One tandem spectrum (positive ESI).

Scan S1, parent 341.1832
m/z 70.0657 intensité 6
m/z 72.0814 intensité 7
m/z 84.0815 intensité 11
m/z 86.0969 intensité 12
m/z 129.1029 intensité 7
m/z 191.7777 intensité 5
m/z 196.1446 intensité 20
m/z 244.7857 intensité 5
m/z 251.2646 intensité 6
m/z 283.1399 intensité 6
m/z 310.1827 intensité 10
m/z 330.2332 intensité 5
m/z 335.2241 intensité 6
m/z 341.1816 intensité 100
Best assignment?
By mass alone: 129.1029 C6H13N2O+, 86.0969 C5H12N+, 84.0815 C5H10N+, 72.0814 C4H10N+, 70.0657 C4H8N+. No confident formula. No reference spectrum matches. Observed at 1.5 min.

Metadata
Organism or sample type: Homo sapiens
MS platform: Q Exactive
Study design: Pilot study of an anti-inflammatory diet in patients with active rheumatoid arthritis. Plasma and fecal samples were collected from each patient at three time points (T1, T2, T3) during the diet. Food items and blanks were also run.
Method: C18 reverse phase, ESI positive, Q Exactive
Extract: methanol-water (1:1)
Material: feces
Clinical group: rheumatoid arthritis
Time: visit T3
Treatment: anti-inflammatory diet
Data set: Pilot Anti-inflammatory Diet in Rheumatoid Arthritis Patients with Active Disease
